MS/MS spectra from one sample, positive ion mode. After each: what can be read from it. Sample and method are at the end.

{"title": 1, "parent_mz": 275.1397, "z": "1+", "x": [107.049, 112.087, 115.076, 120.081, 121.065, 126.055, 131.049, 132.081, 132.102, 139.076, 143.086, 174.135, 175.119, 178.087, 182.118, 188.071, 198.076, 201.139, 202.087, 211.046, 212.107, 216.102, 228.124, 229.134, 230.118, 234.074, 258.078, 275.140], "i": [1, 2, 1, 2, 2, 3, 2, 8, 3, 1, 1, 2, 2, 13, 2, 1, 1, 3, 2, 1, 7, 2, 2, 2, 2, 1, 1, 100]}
Best ion formula, uncertain: C15H19N2O3+. Confidence 0.54. It comes off at 126 s.
Peak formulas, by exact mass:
  275.140 C15H19N2O3+ (precursor)
  230.118 C14H16NO2+
  229.134 C14H17N2O+
  216.102 C13H14NO2+
  212.107 C14H14NO+
  202.087 C12H12NO2+
  201.139 C13H17N2+
  188.071 C11H10NO2+
  182.118 C10H16NO2+
  178.087 C10H12NO2+
  143.086 C11H11+
  139.076 C8H11O2+
  132.102 C6H14NO2+
  132.081 C9H10N+
  131.049 C9H7O+
  126.055 C6H8NO2+
  121.065 C8H9O+
  120.081 C8H10N+
  115.076 C6H11O2+
  107.049 C7H7O+

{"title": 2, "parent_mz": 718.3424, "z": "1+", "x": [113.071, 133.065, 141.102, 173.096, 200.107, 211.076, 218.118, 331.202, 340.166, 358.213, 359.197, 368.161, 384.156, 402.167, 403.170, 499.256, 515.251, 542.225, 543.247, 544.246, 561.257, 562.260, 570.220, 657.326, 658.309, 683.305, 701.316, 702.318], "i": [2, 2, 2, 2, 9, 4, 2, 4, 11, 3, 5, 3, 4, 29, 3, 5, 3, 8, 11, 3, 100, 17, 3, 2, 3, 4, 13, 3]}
Mass differences fit NH3 to 701.316. Candidate ion formulas, none certain: C29H56N3O15S+ (score 0.15, explains 97%). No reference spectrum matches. It comes off at 185 s.

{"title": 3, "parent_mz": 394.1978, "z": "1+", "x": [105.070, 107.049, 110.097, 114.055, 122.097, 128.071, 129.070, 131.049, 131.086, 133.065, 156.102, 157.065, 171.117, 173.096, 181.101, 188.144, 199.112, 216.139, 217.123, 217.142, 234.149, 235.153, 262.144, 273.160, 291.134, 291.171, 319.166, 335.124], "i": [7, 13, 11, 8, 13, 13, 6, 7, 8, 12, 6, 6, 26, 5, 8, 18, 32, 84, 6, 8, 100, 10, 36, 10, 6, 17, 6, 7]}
Ion C19H28N3O6+, likely [M+H]+ of C19H27N3O6; structure open. Confidence 0.77. It comes off at 163 s.
Peak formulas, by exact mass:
  335.124 C16H19N2O6+
  319.166 C17H23N2O4+
  291.171 C16H23N2O3+
  291.134 C15H19N2O4+
  273.160 C16H21N2O2+
  262.144 C15H20NO3+
  234.149 C14H20NO2+
  217.123 C14H17O2+
  216.139 C14H18NO+
  199.112 C14H15O+
  188.144 C13H18N+
  181.101 C14H13+
  173.096 C12H13O+
  171.117 C13H15+
  157.065 C11H9O+
  156.102 C8H14NO2+
  133.065 C9H9O+
  131.086 C10H11+
  131.049 C9H7O+
  129.070 C10H9+
  128.071 C6H10NO2+
  122.097 C8H12N+
  114.055 C5H8NO2+
  110.097 C7H12N+
  107.049 C7H7O+
  105.070 C8H9+

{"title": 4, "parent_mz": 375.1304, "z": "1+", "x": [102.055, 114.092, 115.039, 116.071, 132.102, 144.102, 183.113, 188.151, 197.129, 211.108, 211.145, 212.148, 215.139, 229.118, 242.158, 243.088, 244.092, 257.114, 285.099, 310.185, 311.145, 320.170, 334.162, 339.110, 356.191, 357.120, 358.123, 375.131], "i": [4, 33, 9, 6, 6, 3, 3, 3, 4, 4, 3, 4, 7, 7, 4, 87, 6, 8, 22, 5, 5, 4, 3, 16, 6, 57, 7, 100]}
Best ion formula, uncertain: C17H19N4O6+. Likely class: Pteridines and derivatives. Confidence 0.70. It comes off at 147 s.
Structure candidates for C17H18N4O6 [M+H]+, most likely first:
  0.33 Vitamin B2 aldehyde, Cc1cc2nc3c(=O)[nH]c(=O)nc-3n(CC(O)C(O)C(O)C=O)c2cc1C
  0.13 Cc1cc2nc3c(=O)[nH]c(=O)nc-3n(CC3OC(O)C(O)C3O)c2cc1C
  0.54 something else
Peak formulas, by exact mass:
  375.131 C17H19N4O6+ (precursor)
  357.120 C17H17N4O5+
  339.110 C17H15N4O4+
  285.099 C14H13N4O3+
  243.088 C12H11N4O2+
  211.108 C10H15N2O3+
  116.071 C5H10NO2+
  115.039 C5H7O3+
  114.092 C6H12NO+
  102.055 C4H8NO2+

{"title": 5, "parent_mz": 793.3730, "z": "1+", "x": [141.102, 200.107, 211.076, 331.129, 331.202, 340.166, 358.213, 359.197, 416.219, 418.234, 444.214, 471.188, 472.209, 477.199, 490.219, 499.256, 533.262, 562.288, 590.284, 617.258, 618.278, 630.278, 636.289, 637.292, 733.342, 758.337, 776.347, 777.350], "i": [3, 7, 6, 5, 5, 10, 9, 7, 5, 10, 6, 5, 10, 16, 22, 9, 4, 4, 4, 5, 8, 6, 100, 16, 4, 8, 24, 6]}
Best ion formula, uncertain: C35H53N8O13+. A better scan would help confirm this. Confidence 0.72. It comes off at 171 s.
Peak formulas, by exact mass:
  776.347 C35H50N7O13+
  758.337 C35H48N7O12+
  733.342 C34H49N6O12+
  630.278 C30H40N5O10+
  490.219 C24H32N3O8+
  444.214 C23H30N3O6+
  358.213 C20H28N3O3+
  340.166 C19H22N3O3+
  331.202 C19H27N2O3+
  211.076 C14H11O2+
  200.107 C13H14NO+

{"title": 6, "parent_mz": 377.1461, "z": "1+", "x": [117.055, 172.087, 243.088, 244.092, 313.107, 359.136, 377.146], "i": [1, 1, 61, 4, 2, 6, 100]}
Likely Riboflavin, Cc1cc2nc3c(=O)[nH]c(=O)nc-3n(CC(O)C(O)C(O)CO)c2cc1C (C17H20N4O6, [M+H]+). Likely class: Pteridines and derivatives. Confidence 0.90. It comes off at 136 s.
Structure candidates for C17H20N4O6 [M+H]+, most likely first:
  0.90 Riboflavin, Cc1cc2nc3c(=O)[nH]c(=O)nc-3n(CC(O)C(O)C(O)CO)c2cc1C
  0.10 something else
Peak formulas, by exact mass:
  377.146 C17H21N4O6+ (precursor)
  359.136 C17H19N4O5+
  243.088 C12H11N4O2+ from *n1c2nc(=O)[nH]c(=O)c-2nc2cc(C)c(C)cc21

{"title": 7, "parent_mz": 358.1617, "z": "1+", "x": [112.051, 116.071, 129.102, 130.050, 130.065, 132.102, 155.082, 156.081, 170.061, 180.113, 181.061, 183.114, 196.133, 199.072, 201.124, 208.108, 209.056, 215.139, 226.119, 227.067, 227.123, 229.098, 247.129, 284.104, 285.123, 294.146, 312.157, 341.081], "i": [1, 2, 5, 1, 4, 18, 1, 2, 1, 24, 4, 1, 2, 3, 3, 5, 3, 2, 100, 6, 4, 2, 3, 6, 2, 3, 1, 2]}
Ion C15H24N3O7+, likely [M+H]+ of C15H23N3O7; structure open. Confidence 0.81. It comes off at 120 s.
Peak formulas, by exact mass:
  227.067 C9H11N2O5+
  226.119 C10H16N3O3+
  208.108 C10H14N3O2+
  181.061 C8H9N2O3+
  180.113 C9H14N3O+
  132.102 C6H14NO2+
  129.102 C6H13N2O+

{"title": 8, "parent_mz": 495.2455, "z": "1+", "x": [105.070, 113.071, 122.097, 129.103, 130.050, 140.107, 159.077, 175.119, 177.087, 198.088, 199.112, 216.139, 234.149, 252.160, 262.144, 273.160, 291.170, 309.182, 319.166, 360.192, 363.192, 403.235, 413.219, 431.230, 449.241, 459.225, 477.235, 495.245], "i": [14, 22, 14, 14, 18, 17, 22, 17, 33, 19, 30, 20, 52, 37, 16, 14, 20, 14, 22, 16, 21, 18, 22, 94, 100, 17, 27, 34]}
Mass differences fit H2O to 477.235, 2 H2O to 459.225, CH2O2 to 449.241, CH2O2 + H2O to 431.230. Low-mass fragments fit 140.107 C8H14NO+, 130.050 C5H8NO3+, 129.103 C6H13N2O+, 122.097 C8H12N+, 113.071 C5H9N2O+, 105.070 C8H9+. Candidate ion formulas, none certain: C23H35N4O8+ (score 0.34, explains 100%). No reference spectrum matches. It comes off at 158 s.

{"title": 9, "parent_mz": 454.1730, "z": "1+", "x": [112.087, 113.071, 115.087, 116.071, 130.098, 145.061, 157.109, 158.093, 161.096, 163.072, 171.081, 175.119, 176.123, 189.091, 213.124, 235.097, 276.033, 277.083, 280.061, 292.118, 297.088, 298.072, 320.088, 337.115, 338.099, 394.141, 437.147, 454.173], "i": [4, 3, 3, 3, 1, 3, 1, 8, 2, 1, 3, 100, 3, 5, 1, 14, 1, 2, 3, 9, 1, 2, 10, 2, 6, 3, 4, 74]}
No confident formula. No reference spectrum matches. It comes off at 182 s.

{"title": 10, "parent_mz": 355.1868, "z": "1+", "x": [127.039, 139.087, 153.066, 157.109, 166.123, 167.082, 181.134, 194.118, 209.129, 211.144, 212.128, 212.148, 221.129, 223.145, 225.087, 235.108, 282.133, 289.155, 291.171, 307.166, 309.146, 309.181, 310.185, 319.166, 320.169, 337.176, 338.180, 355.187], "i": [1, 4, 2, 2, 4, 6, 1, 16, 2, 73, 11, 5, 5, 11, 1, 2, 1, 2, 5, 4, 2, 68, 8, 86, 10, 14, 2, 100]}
Tentatively CC(C)CC1C(=O)N2CCCC2C2(O)OC(C(=O)O)(C(C)C)C(=O)N12 or a related isomer (C17H26N2O6, [M+H]+). Confidence 0.50. It comes off at 147 s.
Structure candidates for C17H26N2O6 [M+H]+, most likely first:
  0.27 CC(C)CC1C(=O)N2CCCC2C2(O)OC(C(=O)O)(C(C)C)C(=O)N12
  0.73 something else
Peak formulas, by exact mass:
  355.187 C17H27N2O6+ (precursor)
  337.176 C17H25N2O5+
  319.166 C17H23N2O4+
  309.181 C16H25N2O4+
  307.166 C16H23N2O4+
  291.171 C16H23N2O3+
  223.145 C12H19N2O2+
  221.129 C12H17N2O2+
  212.128 C11H18NO3+
  211.144 C11H19N2O2+
  194.118 C11H16NO2+
  167.082 C8H11N2O2+
  166.123 C10H16NO+
  139.087 C7H11N2O+

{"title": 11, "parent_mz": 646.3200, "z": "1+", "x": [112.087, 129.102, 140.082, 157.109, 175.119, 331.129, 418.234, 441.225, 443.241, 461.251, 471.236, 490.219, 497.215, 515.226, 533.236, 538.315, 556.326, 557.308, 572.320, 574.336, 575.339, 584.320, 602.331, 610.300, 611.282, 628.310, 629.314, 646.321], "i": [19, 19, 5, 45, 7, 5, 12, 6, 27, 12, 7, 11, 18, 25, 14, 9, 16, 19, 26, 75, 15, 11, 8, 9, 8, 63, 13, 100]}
Mass differences fit H2O to 628.310, 2 H2O to 610.300, C2H2O3 to 572.320, C8H13NO5 to 443.241. Low-mass fragments fit 129.102 C6H13N2O+. Candidate ion formulas, none certain: C30H44N7O9+ (score 0.12, explains 96%). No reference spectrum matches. It comes off at 146 s.

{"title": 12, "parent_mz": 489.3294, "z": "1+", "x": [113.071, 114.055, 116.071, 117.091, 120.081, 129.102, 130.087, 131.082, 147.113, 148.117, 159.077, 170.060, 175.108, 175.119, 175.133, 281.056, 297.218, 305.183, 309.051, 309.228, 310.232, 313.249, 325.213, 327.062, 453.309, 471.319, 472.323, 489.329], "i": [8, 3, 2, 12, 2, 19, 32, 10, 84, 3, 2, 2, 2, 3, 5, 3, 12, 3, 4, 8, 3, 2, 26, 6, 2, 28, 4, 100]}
Ion C23H45N4O7+, likely [M+H]+ of C23H44N4O7; structure open. A better scan would help confirm this. Confidence 0.83. It comes off at 180 s.
Peak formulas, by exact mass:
  489.329 C23H45N4O7+ (precursor)
  471.319 C23H43N4O6+
  325.213 C17H29N2O4+
  297.218 C16H29N2O3+
  175.133 C9H19O3+
  147.113 C6H15N2O2+
  131.082 C5H11N2O2+
  130.087 C6H12NO2+
  129.102 C6H13N2O+
  117.091 C6H13O2+
  113.071 C5H9N2O+

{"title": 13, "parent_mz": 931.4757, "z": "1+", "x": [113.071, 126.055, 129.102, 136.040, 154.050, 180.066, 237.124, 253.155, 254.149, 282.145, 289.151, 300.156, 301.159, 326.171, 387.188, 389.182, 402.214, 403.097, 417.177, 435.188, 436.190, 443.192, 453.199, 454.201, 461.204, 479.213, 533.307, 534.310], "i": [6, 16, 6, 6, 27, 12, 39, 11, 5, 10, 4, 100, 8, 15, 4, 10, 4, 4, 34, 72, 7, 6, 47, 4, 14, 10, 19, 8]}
Low-mass fragments fit 154.050 C7H8NO3+, 126.055 C6H8NO2+, 113.071 C5H9N2O+. No confident formula. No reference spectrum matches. It comes off at 167 s.

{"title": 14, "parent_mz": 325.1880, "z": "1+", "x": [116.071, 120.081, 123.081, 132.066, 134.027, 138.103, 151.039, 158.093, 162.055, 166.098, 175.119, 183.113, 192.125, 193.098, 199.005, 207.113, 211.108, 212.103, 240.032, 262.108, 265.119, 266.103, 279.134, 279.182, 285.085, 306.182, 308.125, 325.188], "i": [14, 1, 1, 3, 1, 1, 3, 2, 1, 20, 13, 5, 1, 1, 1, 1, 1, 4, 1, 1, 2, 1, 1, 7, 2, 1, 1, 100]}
Best ion formula, uncertain: C15H25N4O4+. The call may need more than this one scan. Confidence 0.71. It comes off at 122 s.
Peak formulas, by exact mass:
  325.188 C15H25N4O4+ (precursor)
  279.182 C14H23N4O2+
  279.134 C14H19N2O4+
  265.119 C13H17N2O4+
  212.103 C9H14N3O3+
  211.108 C10H15N2O3+
  207.113 C11H15N2O2+
  183.113 C9H15N2O2+
  175.119 C6H15N4O2+
  166.098 C8H12N3O+
  158.093 C6H12N3O2+
  151.039 C8H7O3+
  138.103 C7H12N3+
  132.066 C5H10NO3+
  116.071 C5H10NO2+

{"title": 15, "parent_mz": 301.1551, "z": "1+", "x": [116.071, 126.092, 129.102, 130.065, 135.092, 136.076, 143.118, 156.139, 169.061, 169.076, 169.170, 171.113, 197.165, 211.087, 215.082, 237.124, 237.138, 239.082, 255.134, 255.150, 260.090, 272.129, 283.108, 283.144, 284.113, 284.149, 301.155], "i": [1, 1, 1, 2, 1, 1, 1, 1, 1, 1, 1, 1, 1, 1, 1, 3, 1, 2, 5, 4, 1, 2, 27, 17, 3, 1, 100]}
Best ion formula, uncertain: C17H21N2O3+. It comes off at 124 s.

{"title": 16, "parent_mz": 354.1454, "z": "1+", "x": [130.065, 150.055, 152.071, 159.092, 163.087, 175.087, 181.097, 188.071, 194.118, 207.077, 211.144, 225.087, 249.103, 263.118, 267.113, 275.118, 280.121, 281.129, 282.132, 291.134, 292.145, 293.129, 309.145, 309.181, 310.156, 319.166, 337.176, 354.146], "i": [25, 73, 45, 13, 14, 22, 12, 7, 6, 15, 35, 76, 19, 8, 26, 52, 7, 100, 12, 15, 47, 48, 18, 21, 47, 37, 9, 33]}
Tentatively Cc1ncc(CO)c(C2NC(C(=O)O)Cc3c2[nH]c2ccccc32)c1O or a related isomer (C19H19N3O4, [M+H]+). Confidence 0.51. It comes off at 142 s.
Structure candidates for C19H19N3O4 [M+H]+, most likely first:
  0.40 Cc1ncc(CO)c(C2NC(C(=O)O)Cc3c2[nH]c2ccccc32)c1O
  0.05 Cc1ncc(CO)c(C=NC(Cc2c[nH]c3ccccc23)C(=O)O)c1O
  0.04 O=C(O)C1=CC(=CC=NC(Cc2c[nH]c3ccccc23)C(=O)O)CCN1
  0.51 something else
Peak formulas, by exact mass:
  354.146 C19H20N3O4+ (precursor)
  310.156 C18H20N3O2+
  293.129 C18H17N2O2+
  292.145 C18H18N3O+
  281.129 C17H17N2O2+
  275.118 C18H15N2O+
  267.113 C16H15N2O2+
  263.118 C17H15N2O+
  249.103 C16H13N2O+
  225.087 C10H13N2O4+
  207.077 C10H11N2O3+
  194.118 C11H16NO2+
  188.071 C11H10NO2+
  181.097 C9H13N2O2+
  175.087 C10H11N2O+
  163.087 C9H11N2O+
  159.092 C10H11N2+
  152.071 C8H10NO2+
  150.055 C8H8NO2+
  130.065 C9H8N+

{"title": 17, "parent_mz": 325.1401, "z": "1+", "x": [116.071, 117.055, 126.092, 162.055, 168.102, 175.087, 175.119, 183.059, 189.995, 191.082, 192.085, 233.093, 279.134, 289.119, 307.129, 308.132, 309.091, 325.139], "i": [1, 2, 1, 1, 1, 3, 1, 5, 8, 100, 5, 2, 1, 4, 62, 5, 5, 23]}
Tentatively Quinoxalinedione + 2Methyl +, Cc1cc2[nH]c(=O)c(=O)n(CC(O)C(O)C(O)CO)c2cc1C (C15H20N2O6, [M+H]+). Confidence 0.57. It comes off at 134 s.
Structure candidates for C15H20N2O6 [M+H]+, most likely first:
  0.57 Quinoxalinedione + 2Methyl +, Cc1cc2[nH]c(=O)c(=O)n(CC(O)C(O)C(O)CO)c2cc1C
  0.04 CC1NC(=O)c2ccccc2N(CC(O)C(O)C(O)CO)C1=O
  0.04 Cc1cc2[nH]c(=O)c(=O)[nH]c2c(CC(O)C(O)C(O)CO)c1C
  0.35 something else
Peak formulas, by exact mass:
  325.139 C15H21N2O6+ (precursor)
  307.129 C15H19N2O5+
  289.119 C15H17N2O4+
  191.082 C10H11N2O2+

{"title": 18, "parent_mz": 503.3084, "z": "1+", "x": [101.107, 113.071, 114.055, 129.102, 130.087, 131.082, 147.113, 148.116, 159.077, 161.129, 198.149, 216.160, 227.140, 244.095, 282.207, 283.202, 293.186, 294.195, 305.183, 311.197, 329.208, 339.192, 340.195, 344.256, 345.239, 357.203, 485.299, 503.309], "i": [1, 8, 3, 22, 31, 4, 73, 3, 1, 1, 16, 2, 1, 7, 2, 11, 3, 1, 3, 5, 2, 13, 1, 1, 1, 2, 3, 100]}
Best ion formula, uncertain: C23H43N4O8+. Confidence 0.57. It comes off at 183 s.
Peak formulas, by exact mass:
  503.309 C23H43N4O8+ (precursor)
  485.299 C23H41N4O7+
  339.192 C17H27N2O5+
  311.197 C16H27N2O4+
  293.186 C16H25N2O3+
  283.202 C15H27N2O3+
  198.149 C11H20NO2+
  147.113 C6H15N2O2+
  131.082 C5H11N2O2+
  130.087 C6H12NO2+
  129.102 C6H13N2O+
  114.055 C5H8NO2+
  113.071 C5H9N2O+

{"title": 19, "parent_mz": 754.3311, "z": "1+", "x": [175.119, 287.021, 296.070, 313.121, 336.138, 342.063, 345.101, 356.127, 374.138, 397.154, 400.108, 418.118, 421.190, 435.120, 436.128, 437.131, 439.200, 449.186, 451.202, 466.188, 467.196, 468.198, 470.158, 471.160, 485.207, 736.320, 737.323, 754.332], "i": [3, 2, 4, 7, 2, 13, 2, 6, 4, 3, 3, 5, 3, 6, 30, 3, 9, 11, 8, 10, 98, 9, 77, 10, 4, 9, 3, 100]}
Candidate ion formulas, none certain: C36H52NO16+ (score 0.43, explains 97%). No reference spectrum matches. It comes off at 173 s.

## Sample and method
Sample origin: Streptomyces sp.
Acquired on: Q Exactive
Medium: ISP-2 agar
Method: C18 reversed phase, positive mode DDA, Q Exactive
Time: 14 days
Material: culture extract
Extract: methanol
Project: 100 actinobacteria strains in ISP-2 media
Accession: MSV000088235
